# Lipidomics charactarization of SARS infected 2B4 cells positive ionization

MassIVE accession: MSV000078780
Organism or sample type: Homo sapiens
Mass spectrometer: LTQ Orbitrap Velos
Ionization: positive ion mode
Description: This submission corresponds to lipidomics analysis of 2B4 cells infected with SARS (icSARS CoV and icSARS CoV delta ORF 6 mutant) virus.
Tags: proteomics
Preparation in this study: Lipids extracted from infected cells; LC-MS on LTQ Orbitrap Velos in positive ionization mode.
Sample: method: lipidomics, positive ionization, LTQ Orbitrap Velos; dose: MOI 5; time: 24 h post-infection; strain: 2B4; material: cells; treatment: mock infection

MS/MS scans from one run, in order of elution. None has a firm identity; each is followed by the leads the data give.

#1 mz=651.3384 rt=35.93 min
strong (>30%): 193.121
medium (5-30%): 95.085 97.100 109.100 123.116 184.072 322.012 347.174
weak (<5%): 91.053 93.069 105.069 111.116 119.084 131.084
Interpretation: Low-mass fragments fit 123.116 C9H15+, 109.100 C8H13+, 97.100 C7H13+, 95.085 C7H11+.

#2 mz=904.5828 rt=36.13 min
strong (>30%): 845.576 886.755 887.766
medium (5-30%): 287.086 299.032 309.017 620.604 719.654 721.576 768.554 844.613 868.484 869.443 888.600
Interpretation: Best ion formula, uncertain: C47H87NO13P+.

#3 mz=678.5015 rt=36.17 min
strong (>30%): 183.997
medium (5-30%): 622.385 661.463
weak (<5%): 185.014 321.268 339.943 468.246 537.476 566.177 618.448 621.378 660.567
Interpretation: Best ion formula, uncertain: C36H73NO8P+. A better scan would help confirm this. Much of the strong signal is not assigned to this ion.

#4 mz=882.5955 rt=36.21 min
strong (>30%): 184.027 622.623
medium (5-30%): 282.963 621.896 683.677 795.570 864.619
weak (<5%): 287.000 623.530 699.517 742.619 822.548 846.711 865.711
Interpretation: Tentatively the lipid PC 44:10 (C52H84NO8P, [M+H]+). A better scan would help confirm this.
Peaks: 184.027 C8H9O3P+• | 622.623 C44H80N+

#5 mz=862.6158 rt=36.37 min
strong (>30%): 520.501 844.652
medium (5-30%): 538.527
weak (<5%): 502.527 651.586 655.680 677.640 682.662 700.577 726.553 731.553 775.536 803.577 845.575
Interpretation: Best ion formula, uncertain: C46H88NO13+. A better scan would help confirm this. Much of the strong signal is not assigned to this ion.

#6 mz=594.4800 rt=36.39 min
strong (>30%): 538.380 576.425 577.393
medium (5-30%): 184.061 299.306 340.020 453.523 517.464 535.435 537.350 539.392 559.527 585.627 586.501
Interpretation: Composition C32H69NO6P+; not identified further. A better scan would help confirm this. Much of the strong signal is not assigned to this ion.

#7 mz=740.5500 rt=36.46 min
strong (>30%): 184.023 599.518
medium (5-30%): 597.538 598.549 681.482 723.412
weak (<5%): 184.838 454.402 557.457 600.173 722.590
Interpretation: Best ion formula, uncertain: C42H79NO7P+. A better scan would help confirm this.

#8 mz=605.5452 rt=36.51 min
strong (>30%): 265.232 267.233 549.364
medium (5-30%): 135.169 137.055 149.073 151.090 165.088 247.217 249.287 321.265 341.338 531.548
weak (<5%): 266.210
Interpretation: Composition C39H73O4+; not identified further. A better scan would help confirm this.

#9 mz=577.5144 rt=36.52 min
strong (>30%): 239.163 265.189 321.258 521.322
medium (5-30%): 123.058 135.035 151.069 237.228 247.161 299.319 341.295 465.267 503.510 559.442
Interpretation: Best ion formula, uncertain: C37H69O4+. A better scan would help confirm this.

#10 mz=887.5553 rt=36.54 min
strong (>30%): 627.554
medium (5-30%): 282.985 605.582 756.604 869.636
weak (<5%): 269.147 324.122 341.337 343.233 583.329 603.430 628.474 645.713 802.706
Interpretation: Ion C45H85NaO13P+, likely [M+Na]+ of C45H85O13P; structure open. Likely class: Glycerophospholipids. A better scan would help confirm this.

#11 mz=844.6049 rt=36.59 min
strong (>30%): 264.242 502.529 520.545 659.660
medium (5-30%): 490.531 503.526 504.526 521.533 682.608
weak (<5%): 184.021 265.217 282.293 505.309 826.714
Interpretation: Composition C46H86NO12+; not identified further. Likely class: Sphingolipids. A better scan would help confirm this.
Peaks: 490.531 C34H68N+ | 502.529 C35H68N+

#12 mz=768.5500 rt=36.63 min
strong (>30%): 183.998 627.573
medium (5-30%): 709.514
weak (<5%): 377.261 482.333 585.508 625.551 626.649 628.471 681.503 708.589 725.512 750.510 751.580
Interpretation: Best ion formula, uncertain: C43H79NO8P+. Much of the strong signal is not assigned to this ion.

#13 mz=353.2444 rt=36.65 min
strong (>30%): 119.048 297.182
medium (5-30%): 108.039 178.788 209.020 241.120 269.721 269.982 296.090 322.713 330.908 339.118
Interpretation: Best ion formula, uncertain: C24H33O2+. A better scan would help confirm this.
Peaks: 119.048 C8H7O+ | 241.120 C16H17O2+ | 297.182 C20H25O2+

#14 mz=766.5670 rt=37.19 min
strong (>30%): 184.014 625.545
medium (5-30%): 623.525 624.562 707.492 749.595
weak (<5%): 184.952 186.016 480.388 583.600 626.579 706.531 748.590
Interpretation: Best ion formula, uncertain: C44H81NO7P+. A better scan would help confirm this.

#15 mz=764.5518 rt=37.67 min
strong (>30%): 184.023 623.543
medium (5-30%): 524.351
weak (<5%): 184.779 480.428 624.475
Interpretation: Best ion formula, uncertain: C44H79NO7P+.

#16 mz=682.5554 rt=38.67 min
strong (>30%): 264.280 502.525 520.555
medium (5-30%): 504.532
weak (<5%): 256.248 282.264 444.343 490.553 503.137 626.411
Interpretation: Likely inorganic or metal-containing ion. A better scan would help confirm this.

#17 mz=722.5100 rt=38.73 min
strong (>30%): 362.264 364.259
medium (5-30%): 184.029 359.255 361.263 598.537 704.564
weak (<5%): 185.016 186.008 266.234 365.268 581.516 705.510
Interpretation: Best ion formula, uncertain: C41H73NO7P+. A better scan would help confirm this.
Peaks: 359.255 C23H35O3+ | 364.259 C18H39NO4P+

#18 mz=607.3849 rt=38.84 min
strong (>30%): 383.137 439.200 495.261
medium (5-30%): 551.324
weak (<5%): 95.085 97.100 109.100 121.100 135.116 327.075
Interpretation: Ion C38H56O4P+, likely [M+H]+ of C38H55O4P; structure open. Likely class: Organic phosphoric acids and derivatives.
Peaks: 383.137 C22H24O4P+ | 439.200 C26H32O4P+ | 495.261 C30H40O4P+ | 551.324 C34H48O4P+
Ranked candidates for C38H55O4P [M+H]+: 0.16 CC(C)(C)c1ccc(OP(=O)(Oc2ccc(C(C)(C)C)cc2C(C)(C)C)Oc2ccc(C(C)(C)C)cc2C(C)(C)C)cc1 (in silico) | 0.04 (2-tert-butylphenyl) bis(2,4-ditert-butylphenyl) phosphate, CC(C)(C)c1ccc(OP(=O)(Oc2ccccc2C(C)(C)C)Oc2ccc(C(C)(C)C)cc2C(C)(C)C)c(C(C)(C)C)c1 | 0.80 not listed

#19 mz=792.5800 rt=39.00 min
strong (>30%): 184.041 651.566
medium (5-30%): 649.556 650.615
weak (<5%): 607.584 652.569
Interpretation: Best ion formula, uncertain: C46H83NO7P+.
Peaks: 651.566 C44H75O3+

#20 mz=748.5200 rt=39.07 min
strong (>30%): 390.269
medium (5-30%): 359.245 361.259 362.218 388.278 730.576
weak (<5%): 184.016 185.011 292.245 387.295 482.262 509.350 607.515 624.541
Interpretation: Best ion formula, uncertain: C43H75NO7P+. A better scan would help confirm this.

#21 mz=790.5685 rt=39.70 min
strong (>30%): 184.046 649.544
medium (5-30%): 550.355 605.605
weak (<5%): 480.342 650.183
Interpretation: Best ion formula, uncertain: C46H81NO7P+. A better scan would help confirm this.

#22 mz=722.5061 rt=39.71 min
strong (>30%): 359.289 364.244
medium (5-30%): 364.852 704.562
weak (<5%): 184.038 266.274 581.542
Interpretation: Best ion formula, uncertain: C41H73NO7P+. A better scan would help confirm this.

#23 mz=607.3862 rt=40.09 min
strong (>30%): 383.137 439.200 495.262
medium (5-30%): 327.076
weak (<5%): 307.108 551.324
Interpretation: Ion C38H56O4P+, likely [M+H]+ of C38H55O4P; structure open.
Peaks: 327.076 C18H16O4P+ | 383.137 C22H24O4P+ | 439.200 C26H32O4P+ | 495.262 C30H40O4P+
Ranked candidates for C38H55O4P [M+H]+: 0.16 CC(C)(C)c1ccc(OP(=O)(Oc2ccc(C(C)(C)C)cc2C(C)(C)C)Oc2ccc(C(C)(C)C)cc2C(C)(C)C)cc1 (in silico) | 0.04 (2-tert-butylphenyl) bis(2,4-ditert-butylphenyl) phosphate, CC(C)(C)c1ccc(OP(=O)(Oc2ccccc2C(C)(C)C)Oc2ccc(C(C)(C)C)cc2C(C)(C)C)c(C(C)(C)C)c1 | 0.80 not listed

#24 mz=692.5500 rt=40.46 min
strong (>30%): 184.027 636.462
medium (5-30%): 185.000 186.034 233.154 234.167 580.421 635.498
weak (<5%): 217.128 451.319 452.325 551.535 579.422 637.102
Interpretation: Best ion formula, uncertain: C38H79NO7P+. A better scan would help confirm this.

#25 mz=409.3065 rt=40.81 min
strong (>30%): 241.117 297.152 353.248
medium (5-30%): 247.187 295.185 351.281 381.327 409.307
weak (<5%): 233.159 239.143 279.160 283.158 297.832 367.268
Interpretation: Best ion formula, uncertain: C28H41O2+. A better scan would help confirm this.

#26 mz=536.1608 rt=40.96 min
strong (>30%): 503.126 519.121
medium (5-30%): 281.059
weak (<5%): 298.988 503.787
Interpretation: Likely siloxane background ion. A better scan would help confirm this.

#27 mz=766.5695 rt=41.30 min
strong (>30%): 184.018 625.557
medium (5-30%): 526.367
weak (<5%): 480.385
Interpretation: Best ion formula, uncertain: C44H81NO7P+. Much of the strong signal is not assigned to this ion.

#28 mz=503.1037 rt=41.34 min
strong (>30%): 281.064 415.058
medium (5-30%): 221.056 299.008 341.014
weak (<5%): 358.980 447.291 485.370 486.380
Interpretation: Likely siloxane background ion. A better scan would help confirm this.

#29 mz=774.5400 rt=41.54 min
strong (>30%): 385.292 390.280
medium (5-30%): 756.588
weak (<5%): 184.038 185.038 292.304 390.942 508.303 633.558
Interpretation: Composition C45H77NO7P+; not identified further. A better scan would help confirm this.
